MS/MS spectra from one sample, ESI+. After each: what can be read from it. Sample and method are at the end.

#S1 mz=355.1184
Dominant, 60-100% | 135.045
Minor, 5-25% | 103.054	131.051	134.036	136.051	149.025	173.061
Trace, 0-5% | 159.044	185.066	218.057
[M+H]+ of C20H18O6; a weak lead is Sesamin, c1cc2c(cc1C1OCC3C(c4ccc5c(c4)OCO5)OCC13)OCO2 or something close to it. Eluted at 9.0 min.
Peak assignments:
- 103.054 C8H7+
- 131.051 C9H7O+
- 135.045 C8H7O2+
- 149.025 C8H5O3+
- 159.044 C10H7O2+ loss of C10H12O4
- 173.061 C11H9O2+ loss of C9H10O4
Chance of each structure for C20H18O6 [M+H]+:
- Hinokinin, O=C1OCC(Cc2ccc3c(c2)OCO3)C1Cc1ccc2c(c1)OCO2 0.20
- Sesamin, c1cc2c(cc1C1OCC3C(c4ccc5c(c4)OCO5)OCC13)OCO2 0.18
- c1cc2c(cc1C1OCC3(c4ccc5c(c4)OCO5)COCC13)OCO2 0.05
- 4,5-bis(1,3-benzodioxol-5-ylmethyl)oxolan-3-one, O=C1COC(Cc2ccc3c(c2)OCO3)C1Cc1ccc2c(c1)OCO2 0.04
- c1cc2c(c(C3OCC4C(c5cccc6c5OCO6)OCC34)c1)OCO2 0.04
- none of these 0.49

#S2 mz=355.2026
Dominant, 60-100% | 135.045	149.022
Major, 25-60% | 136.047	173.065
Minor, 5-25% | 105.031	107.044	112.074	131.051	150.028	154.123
Tentative composition C21H27N2O3+. A better scan would help confirm this. Eluted at 9.0 min.

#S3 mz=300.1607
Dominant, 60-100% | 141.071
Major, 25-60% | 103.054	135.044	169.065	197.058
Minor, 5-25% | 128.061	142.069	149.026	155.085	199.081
C18H22NO3+; most likely C18H21NO3 as [M+H]+. No structure assigned. Eluted at 9.0 min.
Peak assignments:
- 103.054 C8H7+ loss of C10H15NO3
- 135.044 C8H7O2+ loss of C10H15NO
- 141.071 C11H9+ loss of C7H13NO3
- 155.085 C12H11+ loss of C6H11NO3
- 169.065 C12H9O+ loss of C6H13NO2

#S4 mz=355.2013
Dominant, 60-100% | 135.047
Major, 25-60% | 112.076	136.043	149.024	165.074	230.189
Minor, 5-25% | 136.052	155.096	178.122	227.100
Tentative composition C21H27N2O3+. A better scan would help confirm this. Eluted at 9.1 min.

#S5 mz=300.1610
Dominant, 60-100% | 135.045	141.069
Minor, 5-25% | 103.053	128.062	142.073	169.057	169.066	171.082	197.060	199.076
Tentative composition C18H22NO3+. Class: Benzodioxoles. Eluted at 9.1 min.
Peak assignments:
- 103.053 C8H7+ loss of C10H15NO3
- 135.045 C8H7O2+ loss of C10H15NO
- 169.066 C12H9O+ loss of C6H13NO2
- 171.082 C12H11O+ loss of C6H11NO2
- 197.060 C13H9O2+ loss of C5H13NO
- 199.076 C13H11O2+ loss of C5H11NO

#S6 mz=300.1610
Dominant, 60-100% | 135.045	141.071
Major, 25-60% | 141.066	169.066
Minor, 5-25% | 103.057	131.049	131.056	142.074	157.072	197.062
Tentative composition C18H22NO3+. Eluted at 9.1 min.
Peak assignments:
- 131.049 C9H7O+ loss of C9H15NO2
- 135.045 C8H7O2+ loss of C10H15NO
- 141.071 C11H9+ loss of C7H13NO3
- 169.066 C12H9O+ loss of C6H13NO2
- 197.062 C13H9O2+ loss of C5H13NO

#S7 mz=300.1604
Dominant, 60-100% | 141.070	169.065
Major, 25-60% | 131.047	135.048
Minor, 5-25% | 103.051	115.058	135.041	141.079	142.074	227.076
Tentative composition C18H22NO3+. A better scan would help confirm this. Some main peaks are unassigned, so the spectrum may be mixed. Eluted at 9.1 min.

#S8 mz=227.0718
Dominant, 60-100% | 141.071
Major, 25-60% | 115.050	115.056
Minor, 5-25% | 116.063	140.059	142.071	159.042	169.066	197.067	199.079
Tentative composition C14H11O3+. Eluted at 9.1 min.
Peak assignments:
- 115.056 C9H7+ loss of C5H4O3
- 141.071 C11H9+ loss of C3H2O3
- 169.066 C12H9O+ loss of C2H2O2

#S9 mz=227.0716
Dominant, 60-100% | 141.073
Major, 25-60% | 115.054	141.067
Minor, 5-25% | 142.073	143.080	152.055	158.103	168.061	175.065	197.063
The ion is C14H11O3+. A better scan would help confirm this. Some main peaks are unassigned, so the spectrum may be mixed. Eluted at 9.1 min.

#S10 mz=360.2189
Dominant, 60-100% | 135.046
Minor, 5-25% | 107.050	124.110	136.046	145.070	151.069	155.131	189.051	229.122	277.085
Tentative composition C21H30NO4+. Eluted at 9.2 min.
Peak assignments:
- 107.050 C7H7O+
- 135.046 C8H7O2+
- 229.122 C15H17O2+ loss of C6H13NO2

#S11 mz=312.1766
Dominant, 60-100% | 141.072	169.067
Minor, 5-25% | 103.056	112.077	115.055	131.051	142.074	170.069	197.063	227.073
Fragments with one fitting formula: 141.072 C11H9+, 115.055 C9H7+, 112.077 C6H10NO+. No confident formula. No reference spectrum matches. Eluted at 9.4 min.

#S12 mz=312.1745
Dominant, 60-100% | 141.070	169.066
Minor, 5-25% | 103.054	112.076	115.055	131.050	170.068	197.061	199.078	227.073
Fragments with one fitting formula: 115.055 C9H7+. Candidate ion formulas, none certain: C15H26N3O2S+ (score 0.16, explains 70%). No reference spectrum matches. Eluted at 9.5 min.

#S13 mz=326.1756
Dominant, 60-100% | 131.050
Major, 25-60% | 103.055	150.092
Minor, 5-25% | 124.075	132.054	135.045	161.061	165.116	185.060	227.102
Tentatively O=C(C=CC=CCCC=Cc1ccc2c(c1)OCO2)N1CCCC1 (C20H23NO3, [M+H]+). Eluted at 9.5 min.
Peak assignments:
- 103.055 C8H7+
- 131.050 C9H7O+ loss of C11H17NO2
- 135.045 C8H7O2+ loss of C12H17NO
- 150.092 C9H12NO+ loss of C11H12O2
- 161.061 C10H9O2+ loss of C10H15NO
- 185.060 C12H9O2+ loss of C8H15NO
Chance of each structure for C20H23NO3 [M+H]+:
- O=C(C=CC=CCCC=Cc1ccc2c(c1)OCO2)N1CCCC1 0.60
- none of these 0.40

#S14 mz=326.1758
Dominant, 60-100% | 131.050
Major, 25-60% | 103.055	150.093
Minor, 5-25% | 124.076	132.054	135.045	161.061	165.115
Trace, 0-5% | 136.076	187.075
Tentatively O=C(C=CC=CCCC=Cc1ccc2c(c1)OCO2)N1CCCC1 (C20H23NO3, [M+H]+). A better scan would help confirm this. Eluted at 9.5 min.
Peak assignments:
- 103.055 C8H7+
- 124.076 C7H10NO+
- 131.050 C9H7O+ loss of C11H17NO2
- 135.045 C8H7O2+ loss of C12H17NO
- 136.076 C8H10NO+ loss of C12H14O2
- 150.093 C9H12NO+ loss of C11H12O2
- 161.061 C10H9O2+ loss of C10H15NO
Chance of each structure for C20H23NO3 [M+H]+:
- O=C(C=CC=CCCC=Cc1ccc2c(c1)OCO2)N1CCCC1 0.57
- none of these 0.43

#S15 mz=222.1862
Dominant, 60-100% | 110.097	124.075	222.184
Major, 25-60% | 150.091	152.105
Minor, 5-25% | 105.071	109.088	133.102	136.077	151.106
Fragments with one fitting formula: 133.102 C10H13+, 110.097 C7H12N+, 105.071 C8H9+. No confident formula. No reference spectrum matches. Eluted at 9.7 min.

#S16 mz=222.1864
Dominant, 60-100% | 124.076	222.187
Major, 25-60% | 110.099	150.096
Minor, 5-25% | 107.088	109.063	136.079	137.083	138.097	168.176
C14H24NO+; most likely C14H23NO as [M+H]+. No structure assigned. Eluted at 9.7 min.

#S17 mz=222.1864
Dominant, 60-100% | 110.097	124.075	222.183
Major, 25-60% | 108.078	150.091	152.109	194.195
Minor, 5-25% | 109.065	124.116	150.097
Tentative composition C14H24NO+. Eluted at 9.7 min.
Peak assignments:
- 109.065 C7H9O+ loss of C7H15N
- 110.097 C7H12N+ loss of C7H12O
- 124.075 C7H10NO+ loss of C7H14
- 152.109 C9H14NO+ loss of C5H10

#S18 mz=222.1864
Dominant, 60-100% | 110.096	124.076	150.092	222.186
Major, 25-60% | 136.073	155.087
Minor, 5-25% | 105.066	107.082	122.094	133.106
Tentative composition C14H24NO+. Eluted at 9.7 min.
Peak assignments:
- 110.096 C7H12N+ loss of C7H12O
- 124.076 C7H10NO+ loss of C7H14
- 150.092 C9H12NO+ loss of C5H12
- 222.186 precursor

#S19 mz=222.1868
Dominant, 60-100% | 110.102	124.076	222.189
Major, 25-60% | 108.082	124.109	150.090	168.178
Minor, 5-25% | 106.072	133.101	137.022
Fragments with one fitting formula: 108.082 C7H10N+. No confident formula. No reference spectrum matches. Eluted at 9.7 min.

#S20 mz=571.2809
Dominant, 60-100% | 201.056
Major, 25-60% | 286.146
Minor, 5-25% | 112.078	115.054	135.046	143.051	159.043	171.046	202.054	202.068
Tentative composition C34H39N2O6+. A better scan would help confirm this. Eluted at 9.9 min.
Peak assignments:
- 115.054 C9H7+
- 135.046 C8H7O2+
- 143.051 C10H7O+
- 171.046 C11H7O2+
- 201.056 C12H9O3+
- 202.068 C15H8N+
- 286.146 C17H20NO3+

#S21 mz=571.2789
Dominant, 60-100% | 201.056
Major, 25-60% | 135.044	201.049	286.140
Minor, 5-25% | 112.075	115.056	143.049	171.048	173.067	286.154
C34H39N2O6+; most likely C34H38N2O6 as [M+H]+. No structure assigned. Class: Benzodioxoles. Eluted at 9.9 min.
Peak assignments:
- 112.075 C6H10NO+
- 115.056 C9H7+
- 135.044 C8H7O2+
- 143.049 C10H7O+
- 201.056 C12H9O3+
Chance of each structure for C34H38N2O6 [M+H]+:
- O=C(C1C(C=Cc2ccc3c(c2)OCO3)C(C=Cc2ccc3c(c2)OCO3)C1C(=O)N1CCCCC1)N1CCCCC1 0.14
- O=C(C1C=CC(c2ccc3c(c2)OCO3)C(C=Cc2ccc3c(c2)OCO3)C1C(=O)N1CCCCC1)N1CCCCC1 0.10
- O=C(C1C(C=Cc2ccc3c(c2)OCO3)C(C(=O)N2CCCCC2)C1C=Cc1ccc2c(c1)OCO2)N1CCCCC1 0.07
- Pipercyclobutanamide A(rel), O=C(C=CC1C(C=Cc2ccc3c(c2)OCO3)C(C(=O)N2CCCCC2)C1c1ccc2c(c1)OCO2)N1CCCCC1 0.04
- none of these 0.65

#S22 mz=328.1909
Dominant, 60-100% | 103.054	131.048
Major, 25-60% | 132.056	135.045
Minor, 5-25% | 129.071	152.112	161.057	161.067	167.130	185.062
Tentative composition C20H26NO3+. Eluted at 9.9 min.
Peak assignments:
- 103.054 C8H7+
- 129.071 C10H9+ loss of C10H17NO3
- 135.045 C8H7O2+ loss of C12H19NO
- 185.062 C12H9O2+ loss of C8H17NO

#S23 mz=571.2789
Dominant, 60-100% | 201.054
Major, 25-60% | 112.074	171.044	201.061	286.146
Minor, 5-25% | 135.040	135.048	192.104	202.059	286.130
Tentative composition C34H39N2O6+. Eluted at 9.9 min.

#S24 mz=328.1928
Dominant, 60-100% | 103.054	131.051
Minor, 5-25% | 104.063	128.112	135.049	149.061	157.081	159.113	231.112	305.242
Tentative composition C20H26NO3+. Eluted at 9.9 min.
Peak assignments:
- 103.054 C8H7+
- 131.051 C9H7O+ loss of C11H19NO2
- 149.061 C9H9O2+ loss of C11H17NO

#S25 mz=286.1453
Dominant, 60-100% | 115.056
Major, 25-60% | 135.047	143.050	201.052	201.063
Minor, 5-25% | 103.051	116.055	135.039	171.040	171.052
Tentative composition C17H20NO3+. May be an in-source fragment. Some main peaks are unassigned, so the spectrum may be mixed. Eluted at 10.0 min.

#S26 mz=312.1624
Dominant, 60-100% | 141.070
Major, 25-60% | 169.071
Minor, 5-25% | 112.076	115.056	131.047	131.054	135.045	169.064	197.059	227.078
Tentative composition C19H22NO3+. Eluted at 10.0 min.
Peak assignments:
- 112.076 C6H10NO+
- 115.056 C9H7+ loss of C10H15NO3
- 135.045 C8H7O2+ loss of C11H15NO
- 141.070 C11H9+ loss of C8H13NO3
Chance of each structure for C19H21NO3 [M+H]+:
- Piperettine, O=C(C=CC=CC=Cc1ccc2c(c1)OCO2)N1CCCCC1 0.38
- none of these 0.62

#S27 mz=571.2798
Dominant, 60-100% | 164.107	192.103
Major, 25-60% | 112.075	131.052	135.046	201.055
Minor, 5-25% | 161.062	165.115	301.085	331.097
C34H39N2O6+; most likely C34H38N2O6 as [M+H]+. No structure assigned. A better scan would help confirm this. Eluted at 10.1 min.
Peak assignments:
- 135.046 C8H7O2+
- 164.107 C10H14NO+
- 192.103 C11H14NO2+
- 201.055 C12H9O3+
- 301.085 C15H13N2O5+
Chance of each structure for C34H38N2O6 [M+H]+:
- O=C(C=CC1C(C(=O)N2CCCCC2)C(C=Cc2ccc3c(c2)OCO3)C1c1ccc2c(c1)OCO2)N1CCCCC1 0.06
- O=C(C1C=CC(c2ccc3c(c2)OCO3)C(C=Cc2ccc3c(c2)OCO3)C1C(=O)N1CCCCC1)N1CCCCC1 0.04
- none of these 0.90

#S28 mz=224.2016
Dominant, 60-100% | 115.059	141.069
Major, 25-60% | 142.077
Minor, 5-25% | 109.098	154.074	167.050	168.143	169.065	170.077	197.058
The ion is C14H26NO+. A better scan would help confirm this. Some main peaks are unassigned, so the spectrum may be mixed. Eluted at 10.1 min.

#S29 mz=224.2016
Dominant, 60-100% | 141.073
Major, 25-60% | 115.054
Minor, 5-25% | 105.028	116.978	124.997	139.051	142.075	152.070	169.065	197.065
The ion is C14H26NO+. A better scan would help confirm this. Some main peaks are unassigned, so the spectrum may be mixed. Eluted at 10.1 min.

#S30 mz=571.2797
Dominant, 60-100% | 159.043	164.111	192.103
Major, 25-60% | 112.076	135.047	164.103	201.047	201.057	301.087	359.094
C34H39N2O6+; most likely C34H38N2O6 as [M+H]+. No structure assigned. A better scan would help confirm this. Eluted at 10.1 min.
Peak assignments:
- 112.076 C6H10NO+
- 192.103 C11H14NO2+
- 201.057 C12H9O3+
- 301.087 C20H13O3+
- 359.094 C22H15O5+
Chance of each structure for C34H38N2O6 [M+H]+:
- O=C(C=CC1C(C(=O)N2CCCCC2)C(C=Cc2ccc3c(c2)OCO3)C1c1ccc2c(c1)OCO2)N1CCCCC1 0.06
- O=C(C1C=CC(c2ccc3c(c2)OCO3)C(C=Cc2ccc3c(c2)OCO3)C1C(=O)N1CCCCC1)N1CCCCC1 0.04
- none of these 0.90

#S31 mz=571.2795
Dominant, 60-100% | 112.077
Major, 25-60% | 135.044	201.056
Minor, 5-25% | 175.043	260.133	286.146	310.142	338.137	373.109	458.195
The ion is C34H39N2O6+. A better scan would help confirm this. Eluted at 10.3 min.
Peak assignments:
- 112.077 C6H10NO+
- 135.044 C8H7O2+
- 201.056 C12H9O3+
- 286.146 C17H20NO3+
- 373.109 C23H17O5+ loss of C11H22N2O
- 458.195 C28H28NO5+ loss of C6H11NO
Chance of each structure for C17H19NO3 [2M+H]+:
- Piperine, O=C(C=CC=Cc1ccc2c(c1)OCO2)N1CCCCC1 0.30
- none of these 0.70

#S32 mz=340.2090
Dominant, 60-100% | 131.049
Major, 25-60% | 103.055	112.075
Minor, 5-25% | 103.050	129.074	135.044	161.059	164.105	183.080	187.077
Fragments with one fitting formula: 103.055 C8H7+, 103.050 C3H7N2O2+. No confident formula. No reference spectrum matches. Eluted at 10.4 min.

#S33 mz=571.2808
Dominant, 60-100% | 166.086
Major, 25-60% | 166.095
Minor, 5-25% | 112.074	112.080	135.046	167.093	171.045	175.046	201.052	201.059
The ion is C34H39N2O6+. A better scan would help confirm this. Eluted at 10.5 min.
Peak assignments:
- 135.046 C8H7O2+
- 166.086 C9H12NO2+
- 167.093 C6H15O5+
- 171.045 C11H7O2+
- 201.052 C7H9N2O5+
Chance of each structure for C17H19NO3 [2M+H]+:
- Piperine, O=C(C=CC=Cc1ccc2c(c1)OCO2)N1CCCCC1 0.30
- O=C(C=CC=Cc1ccc2c(c1)COO2)N1CCCCC1 0.04
- O=C(C=CC=Cc1cccc2c1OCO2)N1CCCCC1 0.04
- none of these 0.62

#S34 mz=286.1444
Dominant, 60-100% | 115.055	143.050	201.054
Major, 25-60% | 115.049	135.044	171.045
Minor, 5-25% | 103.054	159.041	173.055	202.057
Fragments with one fitting formula: 115.055 C9H7+. No confident formula. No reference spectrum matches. Eluted at 10.5 min.

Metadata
Species: Piper nigrum
Mass spectrometer: Xevo G2 Q-Tof
Run details: method: positive ion mode, C18, Xevo G2 Q-TOF; extract: methanol; material: plant fruit
Study: LC-MS/MS data from 337 Medicinal Plants listed in Korean Pharmacopeia
Tags: medicinal plants
